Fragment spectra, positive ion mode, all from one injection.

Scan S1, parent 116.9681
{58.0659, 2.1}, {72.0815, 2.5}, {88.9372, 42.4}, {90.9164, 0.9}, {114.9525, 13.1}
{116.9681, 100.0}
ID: Likely inorganic or metal-containing ion. (p = 0.80). Retention time: 715 s.

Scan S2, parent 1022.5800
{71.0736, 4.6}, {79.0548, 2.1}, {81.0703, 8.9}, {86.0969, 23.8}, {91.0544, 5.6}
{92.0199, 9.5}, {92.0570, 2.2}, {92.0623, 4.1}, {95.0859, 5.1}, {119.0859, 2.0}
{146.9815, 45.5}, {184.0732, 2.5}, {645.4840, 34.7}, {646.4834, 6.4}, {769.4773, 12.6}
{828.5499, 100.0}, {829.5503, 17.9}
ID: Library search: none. No formula scored well. Low-mass fragments fit 95.0859 C7H11+, 91.0544 C7H7+, 86.0969 C5H12N+, 81.0703 C6H9+. Retention time: 711 s.

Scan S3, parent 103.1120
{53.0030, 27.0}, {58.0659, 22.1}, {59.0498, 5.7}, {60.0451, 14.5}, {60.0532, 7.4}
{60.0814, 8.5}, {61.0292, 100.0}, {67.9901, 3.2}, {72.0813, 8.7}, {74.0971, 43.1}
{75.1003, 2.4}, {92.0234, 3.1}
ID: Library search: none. No formula scored well. Low-mass fragments fit 74.0971 C4H12N+, 72.0813 C4H10N+, 60.0814 C3H10N+. Retention time: 719 s.

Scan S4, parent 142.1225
{58.0659, 30.9} = C3H8N+ loss of C5H8O, {60.0452, 5.2} = C2H6NO+ loss of C6H10, {71.0609, 4.5}, {72.0450, 6.2} = C3H6NO+ loss of C5H10, {83.0861, 6.7} = C6H11+ loss of C2H5NO
{84.0813, 100.0} = C5H10N+ loss of C3H6O, {92.0204, 8.1}, {100.1125, 7.6} = C6H14N+ loss of C2H2O, {142.1226, 55.8} = C8H16NO+ (precursor)
ID: C8H16NO+; most likely C8H15NO as [M+H]+. No structure assigned. (p = 0.72). Retention time: 708 s.

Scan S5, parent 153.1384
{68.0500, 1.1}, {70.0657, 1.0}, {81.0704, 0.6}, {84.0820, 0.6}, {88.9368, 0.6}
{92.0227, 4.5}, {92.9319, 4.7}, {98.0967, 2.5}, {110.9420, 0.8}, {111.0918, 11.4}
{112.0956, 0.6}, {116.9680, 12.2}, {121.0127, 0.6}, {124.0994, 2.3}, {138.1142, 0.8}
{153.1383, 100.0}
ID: The ion is C9H17N2+. Retention time: 708 s.

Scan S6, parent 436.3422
{55.9500, 2.1}, {57.0706, 6.0} = C4H9+, {58.9407, 2.5}, {71.0860, 19.2} = C5H11+, {73.0287, 3.4}
{74.9513, 2.2}, {84.8776, 2.7}, {89.0601, 4.2}, {92.0223, 27.8}, {149.0231, 100.0} = C8H5O3+
{165.1576, 2.6}, {167.0337, 14.1} = C8H7O4+, {345.3846, 2.8}, {376.2555, 3.8}, {399.9790, 2.5}
ID: C26H46NO4+; most likely C26H42O4 as [M+NH4]+. No structure assigned. (p = 0.90). Retention time: 711 s.
Possible structures for C26H42O4 [M+NH4]+ (probability): 0.11 Dinonyl phthalate, CCCCCCCCCOC(=O)c1ccccc1C(=O)OCCCCCCCCC | 0.05 Octyl decyl phthalate, CCCCCCCCCCOC(=O)c1ccccc1C(=O)OCCCCCCCC | 0.04 1-O-heptyl 2-O-undecyl benzene-1,2-dicarboxylate, CCCCCCCCCCCOC(=O)c1ccccc1C(=O)OCCCCCCC | 0.03 bis(2-ethylheptyl) benzene-1,2-dicarboxylate, CCCCCC(CC)COC(=O)c1ccccc1C(=O)OCC(CC)CCCCC | 0.77 other

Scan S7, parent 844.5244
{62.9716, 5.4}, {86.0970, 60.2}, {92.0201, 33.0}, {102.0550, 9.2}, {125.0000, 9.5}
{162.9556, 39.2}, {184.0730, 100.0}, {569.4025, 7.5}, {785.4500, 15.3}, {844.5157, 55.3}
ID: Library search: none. No formula scored well. Low-mass fragments fit 102.0550 C4H8NO2+, 86.0970 C5H12N+. Retention time: 718 s.

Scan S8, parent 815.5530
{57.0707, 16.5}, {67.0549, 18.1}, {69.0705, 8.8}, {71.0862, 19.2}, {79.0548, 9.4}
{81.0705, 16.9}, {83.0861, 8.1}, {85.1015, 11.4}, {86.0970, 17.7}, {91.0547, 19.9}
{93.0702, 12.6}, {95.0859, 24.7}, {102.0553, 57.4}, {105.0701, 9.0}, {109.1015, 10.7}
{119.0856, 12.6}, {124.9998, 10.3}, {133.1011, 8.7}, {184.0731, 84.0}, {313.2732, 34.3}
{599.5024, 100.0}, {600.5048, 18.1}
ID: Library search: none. No formula scored well. Low-mass fragments fit 133.1011 C10H13+, 119.0856 C9H11+, 109.1015 C8H13+, 105.0701 C8H9+, 102.0553 C4H8NO2+, 95.0859 C7H11+, 93.0702 C7H9+, 91.0547 C7H7+, 86.0970 C5H12N+, 85.1015 C6H13+, 83.0861 C6H11+, 81.0705 C6H9+, 79.0548 C6H7+, 71.0862 C5H11+, 69.0705 C5H9+. Retention time: 720 s.

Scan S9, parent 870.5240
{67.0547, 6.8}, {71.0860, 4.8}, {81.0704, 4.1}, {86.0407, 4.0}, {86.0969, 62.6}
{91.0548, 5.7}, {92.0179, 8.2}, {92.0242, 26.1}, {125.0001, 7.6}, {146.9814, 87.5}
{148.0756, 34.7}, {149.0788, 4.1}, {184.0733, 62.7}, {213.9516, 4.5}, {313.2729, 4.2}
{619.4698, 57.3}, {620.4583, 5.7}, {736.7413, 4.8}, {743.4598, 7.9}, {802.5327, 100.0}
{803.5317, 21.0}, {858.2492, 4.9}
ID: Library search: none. No formula scored well. Low-mass fragments fit 148.0756 C9H10NO+, 92.0242 C4H2N3+, 91.0548 C7H7+, 86.0969 C5H12N+, 67.0547 C5H7+. Retention time: 718 s.

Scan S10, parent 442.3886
{57.0707, 5.4} = C4H9+, {58.0658, 3.2} = C3H8N+, {60.0452, 20.5} = C2H6NO+, {70.0658, 11.3} = C4H8N+, {71.0497, 2.7} = C4H7O+
{71.0862, 5.6} = C5H11+, {73.0654, 20.6} = C4H9O+, {74.0606, 5.2} = C3H8NO+, {81.0704, 2.9} = C6H9+, {84.0814, 2.5} = C5H10N+
{85.1015, 3.2} = C6H13+, {99.0807, 3.8} = C6H11O+, {100.0760, 4.6} = C5H10NO+, {114.0915, 6.5} = C6H12NO+, {142.1224, 14.5} = C8H16NO+
{280.2993, 8.7}, {296.3307, 5.3}, {298.3100, 13.8}, {348.3625, 2.8} = C24H46N+ loss of C2H6O4, {366.3723, 42.3}
{367.3765, 5.5}, {442.3884, 100.0} = C26H52NO4+ (precursor)
ID: C26H52NO4+; most likely C26H51NO4 as [M+H]+. No structure assigned. (p = 0.81). Retention time: 720 s.

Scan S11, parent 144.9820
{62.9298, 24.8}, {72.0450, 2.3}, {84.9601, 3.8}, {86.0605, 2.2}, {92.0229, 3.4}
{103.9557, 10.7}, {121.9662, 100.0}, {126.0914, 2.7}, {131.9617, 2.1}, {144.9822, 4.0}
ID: Likely inorganic or metal-containing ion. (p = 0.80). Retention time: 719 s.

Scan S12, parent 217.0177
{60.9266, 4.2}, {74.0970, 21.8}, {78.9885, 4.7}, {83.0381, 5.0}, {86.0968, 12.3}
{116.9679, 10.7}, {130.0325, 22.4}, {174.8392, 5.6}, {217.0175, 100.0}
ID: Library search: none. No formula scored well. Retention time: 719 s.

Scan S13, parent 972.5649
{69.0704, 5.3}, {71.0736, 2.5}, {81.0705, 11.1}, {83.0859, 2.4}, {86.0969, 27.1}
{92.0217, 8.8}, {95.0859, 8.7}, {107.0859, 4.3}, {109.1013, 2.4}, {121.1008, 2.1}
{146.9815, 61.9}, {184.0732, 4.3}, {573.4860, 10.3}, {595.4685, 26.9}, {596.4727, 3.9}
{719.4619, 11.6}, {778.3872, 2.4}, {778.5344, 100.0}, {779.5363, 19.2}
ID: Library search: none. No formula scored well. Low-mass fragments fit 95.0859 C7H11+, 86.0969 C5H12N+, 81.0705 C6H9+, 69.0704 C5H9+. Retention time: 712 s.

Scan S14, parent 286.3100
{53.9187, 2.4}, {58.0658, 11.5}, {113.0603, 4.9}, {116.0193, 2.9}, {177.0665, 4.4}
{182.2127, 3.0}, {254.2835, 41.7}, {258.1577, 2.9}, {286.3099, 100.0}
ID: The ion is C18H40NO+. This scan alone may not settle the call. Retention time: 716 s.

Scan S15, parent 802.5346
{57.0707, 8.1} = C4H9+, {67.0548, 8.4} = C5H7+, {71.0735, 8.8}, {71.0861, 7.8} = C5H11+, {79.0548, 7.1} = C6H7+
{81.0704, 8.0} = C6H9+, {85.1017, 4.9} = C6H13+, {86.0969, 71.5} = C5H12N+, {91.0546, 11.4} = C7H7+, {93.0702, 5.7} = C7H9+
{95.0859, 10.2} = C7H11+, {105.0701, 4.5} = C8H9+, {109.1014, 4.4} = C8H13+, {117.0701, 4.1} = C9H9+, {131.0855, 6.8} = C10H11+
{146.9815, 100.0} = C2H5NaO4P+, {184.0730, 12.4}, {313.2729, 10.3}, {619.4687, 46.6} = C32H69NaO7P+, {620.4716, 7.7}
{743.4613, 26.3}, {802.5343, 90.3} = C44H78NNaO8P+ (precursor)
ID: The ion is C44H78NNaO8P+. (p = 0.97). Retention time: 720 s.

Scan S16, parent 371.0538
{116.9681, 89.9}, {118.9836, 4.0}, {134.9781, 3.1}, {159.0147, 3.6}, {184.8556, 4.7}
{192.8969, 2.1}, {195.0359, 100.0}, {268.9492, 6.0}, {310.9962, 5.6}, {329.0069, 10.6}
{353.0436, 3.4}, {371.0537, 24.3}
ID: Likely metal adduct ion. (p = 0.78). Retention time: 721 s.

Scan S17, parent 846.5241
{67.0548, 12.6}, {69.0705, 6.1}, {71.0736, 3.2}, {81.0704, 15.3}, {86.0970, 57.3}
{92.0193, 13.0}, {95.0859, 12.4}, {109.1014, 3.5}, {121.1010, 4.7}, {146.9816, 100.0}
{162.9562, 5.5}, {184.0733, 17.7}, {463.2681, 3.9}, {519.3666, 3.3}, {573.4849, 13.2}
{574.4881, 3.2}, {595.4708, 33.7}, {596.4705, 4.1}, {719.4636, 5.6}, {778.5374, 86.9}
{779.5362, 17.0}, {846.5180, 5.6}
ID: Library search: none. No formula scored well. Low-mass fragments fit 95.0859 C7H11+, 86.0970 C5H12N+, 81.0704 C6H9+, 69.0705 C5H9+, 67.0548 C5H7+. Retention time: 710 s.

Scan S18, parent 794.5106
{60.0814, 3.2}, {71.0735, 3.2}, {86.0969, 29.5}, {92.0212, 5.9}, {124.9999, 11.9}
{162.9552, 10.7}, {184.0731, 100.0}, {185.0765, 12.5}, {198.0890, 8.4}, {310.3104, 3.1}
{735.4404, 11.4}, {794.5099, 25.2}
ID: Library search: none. No formula scored well. Precursor loses C3H9N to 735.4404. Low-mass fragments fit 86.0969 C5H12N+. Retention time: 713 s.

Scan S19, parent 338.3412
{55.0550, 15.4} = C4H7+, {57.0706, 18.7} = C4H9+, {67.0549, 7.4} = C5H7+, {69.0706, 34.5} = C5H9+, {71.0861, 14.6} = C5H11+
{81.0705, 27.3} = C6H9+, {83.0860, 32.2} = C6H11+, {85.1015, 7.4} = C6H13+, {92.0231, 11.6}, {93.0703, 6.2} = C7H9+
{95.0858, 26.3} = C7H11+, {97.1017, 31.0} = C7H13+, {100.0758, 7.8} = C5H10NO+, {107.0856, 6.0} = C8H11+, {109.1014, 14.6} = C8H13+
{111.0806, 6.8} = C7H11O+, {111.1170, 12.8} = C8H15+, {121.1011, 16.0} = C9H13+, {123.0243, 12.1}, {135.1168, 15.5} = C10H15+
{303.3050, 7.1} = C22H39+ loss of H2O + NH3, {338.3407, 100.0} = C22H44NO+ (precursor)
ID: Tentatively the lipid FA 22:1 amide (C22H43NO, [M+H]+). (p = 0.57). Retention time: 715 s.

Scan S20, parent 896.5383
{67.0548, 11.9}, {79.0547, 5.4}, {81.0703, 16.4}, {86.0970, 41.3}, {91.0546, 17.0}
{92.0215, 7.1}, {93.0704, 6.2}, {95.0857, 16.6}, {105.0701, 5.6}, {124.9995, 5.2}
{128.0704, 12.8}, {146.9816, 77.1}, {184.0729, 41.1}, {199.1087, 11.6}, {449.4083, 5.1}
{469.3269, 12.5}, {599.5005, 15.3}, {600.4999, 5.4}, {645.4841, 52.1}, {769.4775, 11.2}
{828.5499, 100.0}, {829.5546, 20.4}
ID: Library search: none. No formula scored well. Low-mass fragments fit 128.0704 C6H10NO2+, 105.0701 C8H9+, 95.0857 C7H11+, 93.0704 C7H9+, 91.0546 C7H7+, 86.0970 C5H12N+, 81.0703 C6H9+, 79.0547 C6H7+, 67.0548 C5H7+. Retention time: 714 s.

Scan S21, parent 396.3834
{57.0707, 7.4} = C4H9+, {58.0659, 22.5} = C3H8N+, {60.0452, 18.0} = C2H6NO+, {70.0658, 3.0} = C4H8N+, {71.0498, 19.3} = C4H7O+
{71.0862, 7.2} = C5H11+, {74.0605, 1.3} = C3H8NO+, {84.0813, 1.2} = C5H10N+, {85.1017, 4.3} = C6H13+, {86.0603, 1.4} = C4H8NO+
{100.0759, 1.6} = C5H10NO+, {112.0757, 1.5} = C6H10NO+, {116.0709, 3.7} = C5H10NO2+, {144.1018, 2.4} = C7H14NO2+, {308.3304, 5.3}
{310.3463, 5.2}, {324.3623, 1.6} = C22H46N+ loss of C3H4O2, {326.3414, 9.5} = C21H44NO+ loss of C4H6O, {327.3449, 1.1}, {336.3614, 3.8}
{366.3728, 4.1} = C24H48NO+ loss of CH2O, {396.3830, 100.0} = C25H50NO2+ (precursor)
ID: Ion formula probably C25H50NO2+. (p = 0.85). Retention time: 714 s.

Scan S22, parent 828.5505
{67.0549, 16.8} = C5H7+, {69.0705, 4.2} = C5H9+, {71.0736, 8.1}, {79.0548, 8.6} = C6H7+, {81.0704, 19.4} = C6H9+
{86.0969, 69.0} = C5H12N+, {91.0547, 12.5} = C7H7+, {93.0703, 9.2} = C7H9+, {95.0859, 14.8} = C7H11+, {105.0702, 8.0} = C8H9+
{107.0856, 4.4} = C8H11+, {109.1012, 5.5} = C8H13+, {119.0856, 7.2} = C9H11+, {146.9816, 100.0} = C2H5NaO4P+, {184.0733, 12.7}
{337.2721, 6.0} = C19H38NaO3+, {489.2393, 3.6}, {645.4841, 41.0} = C34H71NaO7P+, {646.4910, 6.5}, {769.4751, 22.3}
{770.4763, 4.0}, {828.5501, 81.6} = C46H80NNaO8P+ (precursor)
ID: C46H80NNaO8P+; most likely C46H80NO8P as [M+Na]+. No structure assigned. (p = 0.83). Retention time: 713 s.

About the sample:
Organism or sample type: Homo sapiens
Mass spectrometer: Q-Exactive MS
Study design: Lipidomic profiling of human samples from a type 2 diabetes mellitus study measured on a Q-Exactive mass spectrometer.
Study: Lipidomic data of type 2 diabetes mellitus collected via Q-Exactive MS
